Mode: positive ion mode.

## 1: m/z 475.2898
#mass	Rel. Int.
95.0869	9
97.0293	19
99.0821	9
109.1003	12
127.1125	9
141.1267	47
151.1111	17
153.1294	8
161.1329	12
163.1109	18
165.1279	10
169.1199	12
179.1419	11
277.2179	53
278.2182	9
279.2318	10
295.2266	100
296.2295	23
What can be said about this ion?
Losses from the precursor: C6H12O6 to 295.2266. Ion formula probably C24H43O9+. A better scan would help confirm this. Elutes at 308 s.

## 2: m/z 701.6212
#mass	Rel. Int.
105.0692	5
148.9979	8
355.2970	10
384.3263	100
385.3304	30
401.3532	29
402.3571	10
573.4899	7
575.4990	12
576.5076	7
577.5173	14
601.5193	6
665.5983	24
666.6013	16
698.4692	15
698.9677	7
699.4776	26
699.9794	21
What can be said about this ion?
Losses from the precursor: 2 H2O to 665.5983. Ion formula probably C44H81N2O4+. Elutes at 578 s.
Structure candidates for C44H80N2O4 [M+H]+, most likely first: CCCCCCC(O)CCCCCCCCCCC(=O)NCc1cccc(CNC(=O)CCCCCCCCCCC(O)CCCCCC)c1 0.28 | CCCCCCC(O)CCCCCCCCCCC(=O)NCc1ccc(CNC(=O)CCCCCCCCCCC(O)CCCCCC)cc1 0.17 | CCCCCCCC(O)CCCCCCCCCC(=O)NCc1cccc(CNC(=O)CCCCCCCCCC(O)CCCCCCC)c1 0.03 | not listed 0.52

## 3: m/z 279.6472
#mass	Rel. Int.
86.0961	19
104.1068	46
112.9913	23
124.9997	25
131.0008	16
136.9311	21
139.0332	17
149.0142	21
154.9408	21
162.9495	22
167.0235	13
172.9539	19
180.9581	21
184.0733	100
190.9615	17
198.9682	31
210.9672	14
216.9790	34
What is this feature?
Reads as inorganic or metal-containing ion. A better scan would help confirm this. Elutes at 410 s.

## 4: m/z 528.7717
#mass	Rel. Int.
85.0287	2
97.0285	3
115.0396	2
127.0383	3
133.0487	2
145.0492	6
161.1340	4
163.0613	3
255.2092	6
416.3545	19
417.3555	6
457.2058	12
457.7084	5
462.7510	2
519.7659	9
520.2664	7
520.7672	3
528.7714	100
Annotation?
Low-mass fragments fit 115.0396 C5H7O3+, 97.0285 C5H5O2+, 85.0287 C4H5O2+. Elutes at 272 s.

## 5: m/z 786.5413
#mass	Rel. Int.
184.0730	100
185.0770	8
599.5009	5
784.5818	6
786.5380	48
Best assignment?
Ion formula probably C46H77NO7P+. A better scan would help confirm this. Elutes at 607 s.

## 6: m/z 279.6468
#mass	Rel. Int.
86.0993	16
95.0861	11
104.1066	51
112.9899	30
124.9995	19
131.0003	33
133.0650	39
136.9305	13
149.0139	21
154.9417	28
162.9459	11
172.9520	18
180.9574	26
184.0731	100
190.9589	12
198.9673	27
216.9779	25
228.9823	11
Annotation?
Reads as inorganic or metal-containing ion. A better scan would help confirm this. Elutes at 411 s.

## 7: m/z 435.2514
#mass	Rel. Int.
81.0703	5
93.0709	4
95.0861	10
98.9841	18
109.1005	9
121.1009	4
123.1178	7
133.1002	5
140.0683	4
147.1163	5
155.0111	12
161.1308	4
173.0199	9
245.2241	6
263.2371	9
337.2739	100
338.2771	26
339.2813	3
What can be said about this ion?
Losses from the precursor: H3PO4 to 337.2739. Tentatively the lipid LPA 18:2 (C21H39O7P, [M+H]+). Elutes at 426 s.

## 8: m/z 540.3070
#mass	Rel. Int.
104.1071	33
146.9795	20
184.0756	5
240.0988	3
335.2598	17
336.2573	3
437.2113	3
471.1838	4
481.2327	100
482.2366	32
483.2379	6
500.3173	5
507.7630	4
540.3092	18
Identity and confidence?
Losses from the precursor: C3H9N to 481.2327. Ion C26H48NNaO7P+, likely [M+Na]+ of C26H48NO7P; structure open. Elutes at 392 s.

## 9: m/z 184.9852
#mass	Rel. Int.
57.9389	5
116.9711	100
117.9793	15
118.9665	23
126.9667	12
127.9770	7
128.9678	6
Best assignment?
Reads as inorganic or metal-containing ion. Elutes at 680 s.

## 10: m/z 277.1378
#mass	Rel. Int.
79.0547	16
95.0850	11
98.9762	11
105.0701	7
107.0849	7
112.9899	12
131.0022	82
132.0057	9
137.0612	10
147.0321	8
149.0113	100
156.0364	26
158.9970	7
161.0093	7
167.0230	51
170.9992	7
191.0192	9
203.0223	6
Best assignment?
Reads as calcium adduct ion (CaC11H27NO2S+). Elutes at 413 s.

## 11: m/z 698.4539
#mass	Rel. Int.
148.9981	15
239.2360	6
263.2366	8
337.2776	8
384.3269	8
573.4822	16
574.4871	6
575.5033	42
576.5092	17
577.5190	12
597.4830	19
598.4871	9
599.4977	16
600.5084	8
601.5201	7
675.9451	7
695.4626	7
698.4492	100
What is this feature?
No confident match or formula. Elutes at 599 s.

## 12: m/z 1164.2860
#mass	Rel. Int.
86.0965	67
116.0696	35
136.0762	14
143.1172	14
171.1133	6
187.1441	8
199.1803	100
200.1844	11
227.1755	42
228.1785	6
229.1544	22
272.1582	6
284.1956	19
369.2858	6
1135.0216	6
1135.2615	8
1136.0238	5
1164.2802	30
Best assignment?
Low-mass fragments fit 136.0762 C8H10NO+, 86.0965 C5H12N+. Commonly read as 86.0965 (leucine or isoleucine immonium), though other structures fit. Elutes at 323 s.

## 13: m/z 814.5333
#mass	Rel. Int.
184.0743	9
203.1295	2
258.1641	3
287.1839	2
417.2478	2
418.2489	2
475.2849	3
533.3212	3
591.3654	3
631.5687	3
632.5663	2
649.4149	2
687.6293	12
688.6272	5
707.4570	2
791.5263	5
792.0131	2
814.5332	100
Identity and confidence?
Ion formula probably C45H78NNaO8P+. Another ion of the same compound would help confirm this. Elutes at 638 s.

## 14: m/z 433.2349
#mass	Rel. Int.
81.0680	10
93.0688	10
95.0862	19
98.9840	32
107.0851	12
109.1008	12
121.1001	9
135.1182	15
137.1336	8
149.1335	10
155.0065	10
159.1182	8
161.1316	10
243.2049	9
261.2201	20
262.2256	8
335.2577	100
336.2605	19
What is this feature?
Losses from the precursor: H3PO4 to 335.2577. Ion C21H38O7P+, likely [M+H]+ of C21H37O7P; structure open. A better scan would help confirm this. Elutes at 408 s.

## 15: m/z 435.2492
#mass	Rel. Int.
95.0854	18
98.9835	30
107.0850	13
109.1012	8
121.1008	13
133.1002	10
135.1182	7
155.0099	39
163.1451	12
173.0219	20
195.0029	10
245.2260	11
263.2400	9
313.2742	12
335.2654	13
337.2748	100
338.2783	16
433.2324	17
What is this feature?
Tentatively the lipid LPA 18:2 (C21H39O7P, [M+H]+). Elutes at 447 s.

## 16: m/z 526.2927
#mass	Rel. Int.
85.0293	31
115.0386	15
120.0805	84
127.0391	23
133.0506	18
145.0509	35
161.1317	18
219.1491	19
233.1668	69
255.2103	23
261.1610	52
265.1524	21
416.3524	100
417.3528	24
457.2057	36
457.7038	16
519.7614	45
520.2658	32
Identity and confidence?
Low-mass fragments fit 145.0509 C7H5N4+, 127.0391 C6H7O3+, 120.0805 C8H10N+. Commonly read as 120.0805 (phenylalanine immonium), though other structures fit. Elutes at 274 s.

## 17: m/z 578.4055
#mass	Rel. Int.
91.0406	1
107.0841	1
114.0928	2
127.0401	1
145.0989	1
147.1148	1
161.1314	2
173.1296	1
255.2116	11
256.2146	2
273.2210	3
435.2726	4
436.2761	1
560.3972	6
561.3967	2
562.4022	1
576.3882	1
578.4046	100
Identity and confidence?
Ion formula C33H56NO7+; adduct and structure open. A better scan would help confirm this. Elutes at 274 s.

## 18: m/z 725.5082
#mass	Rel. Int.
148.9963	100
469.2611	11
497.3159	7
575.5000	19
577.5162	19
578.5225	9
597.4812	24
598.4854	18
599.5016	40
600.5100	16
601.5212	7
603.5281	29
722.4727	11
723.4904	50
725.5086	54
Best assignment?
Ion formula C39H75NaO8P+; adduct and structure open. Elutes at 690 s.

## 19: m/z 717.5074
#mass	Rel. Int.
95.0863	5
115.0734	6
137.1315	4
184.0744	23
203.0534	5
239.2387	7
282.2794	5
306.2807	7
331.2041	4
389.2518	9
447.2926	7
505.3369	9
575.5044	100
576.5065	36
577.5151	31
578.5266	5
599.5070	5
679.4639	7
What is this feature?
Ion formula probably C39H74O9P+. A better scan would help confirm this. Elutes at 588 s.
Structure candidates for C39H73O9P [M+H]+, most likely first: Phosphatidyl ethanol, CCCCCCC=CCCCCCCCC(=O)OC(COC(=O)CCCCCCCC=CCCCCCCCC)COP(=O)(O)OCCO 0.13 | CCCCCC=CCC=CCCCCCCCC(=O)OC(COC(=O)CCCCCCCCCCCCCCC)COP(=O)(O)OCCO (in silico) 0.05 | not listed 0.82

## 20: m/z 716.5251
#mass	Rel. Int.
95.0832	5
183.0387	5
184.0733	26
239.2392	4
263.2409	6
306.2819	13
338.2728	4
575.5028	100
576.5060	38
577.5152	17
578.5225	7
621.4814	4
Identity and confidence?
Ion formula C39H75NO8P+; adduct and structure open. A better scan would help confirm this. Elutes at 559 s.

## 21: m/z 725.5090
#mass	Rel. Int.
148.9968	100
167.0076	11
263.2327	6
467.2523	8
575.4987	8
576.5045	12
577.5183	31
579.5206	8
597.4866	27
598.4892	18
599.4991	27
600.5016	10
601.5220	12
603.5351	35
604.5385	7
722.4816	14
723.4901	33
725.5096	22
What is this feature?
Ion C39H75NaO8P+, likely [M+Na]+ of C39H75O8P; structure open. Elutes at 681 s.
Structure candidates for C39H75O8P [M+Na]+, most likely first: 1-palmitoyl-2-oleoyl-glycero-3-phosphoethanol, CCCCCCCCC=CCCCCCCCC(=O)OC(COC(=O)CCCCCCCCCCCCCCC)COP(=O)(O)OCC 0.30 | CCCCCCCCC=CCCCCCCCC(=O)OCC(COP(=O)(O)OCC)OC(=O)CCCCCCCCCCCCCCC 0.11 | not listed 0.59

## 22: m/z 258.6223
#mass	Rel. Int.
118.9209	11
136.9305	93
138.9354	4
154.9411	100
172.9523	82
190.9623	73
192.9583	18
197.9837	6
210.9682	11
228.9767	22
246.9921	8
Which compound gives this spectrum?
Reads as inorganic or metal-containing ion. Elutes at 400 s.

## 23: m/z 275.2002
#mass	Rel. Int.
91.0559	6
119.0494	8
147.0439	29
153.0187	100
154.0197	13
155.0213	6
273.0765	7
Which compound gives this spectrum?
Ion formula C18H27O2+; adduct and structure open. A better scan would help confirm this. Much of the strong signal is not assigned to this ion. Elutes at 301 s.

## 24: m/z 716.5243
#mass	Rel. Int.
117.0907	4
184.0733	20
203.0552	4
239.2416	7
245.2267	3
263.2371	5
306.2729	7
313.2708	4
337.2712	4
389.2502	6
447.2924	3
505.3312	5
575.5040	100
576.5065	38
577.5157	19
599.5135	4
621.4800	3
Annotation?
Losses from the precursor: C2H8NO4P to 575.5040. Ion formula C39H75NO8P+; adduct and structure open. Likely class: Glycerophospholipids. A better scan would help confirm this. Elutes at 583 s.

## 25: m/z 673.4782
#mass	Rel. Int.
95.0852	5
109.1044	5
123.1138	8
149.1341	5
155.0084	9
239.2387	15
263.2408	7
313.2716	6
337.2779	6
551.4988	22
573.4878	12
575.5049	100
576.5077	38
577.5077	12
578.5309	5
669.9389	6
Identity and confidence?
Likely CCCCCCC=CCCCCCCCC(=O)OCC(COP(=O)(O)OCC)OC(=O)CCCCCCCC=CCCCCCC or a close isomer (C37H69O8P, [M+H]+). A better scan would help confirm this. Elutes at 603 s.
Structure candidates for C37H69O8P [M+H]+, most likely first: CCCCCCC=CCCCCCCCC(=O)OCC(COP(=O)(O)OCC)OC(=O)CCCCCCCC=CCCCCCC 0.44 | CCCCCC=CCCCCCCCC(=O)OCC(COP(=O)(O)OCC)OC(=O)CCCCCCCC=CCCCCCCC 0.05 | CCCCCC=CCC=CCCCCCCCC(=O)OC(COC(=O)CCCCCCCCCCCCC)COP(=O)(O)OCC 0.04 | CCCC=CCCCCCCCC(=O)OCC(COP(=O)(O)OCC)OC(=O)CCCCCCCC=CCCCCCCCCC 0.03 | not listed 0.44

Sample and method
Source given for the study: food metagenome
MS platform: maXis
Preparation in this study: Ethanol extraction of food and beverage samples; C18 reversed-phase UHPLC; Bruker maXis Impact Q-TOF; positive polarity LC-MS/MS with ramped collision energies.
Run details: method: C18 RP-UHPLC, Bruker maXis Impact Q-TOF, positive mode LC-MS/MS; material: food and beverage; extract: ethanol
Dataset: Global Foodomics dataset 3500
Tags: food
MassIVE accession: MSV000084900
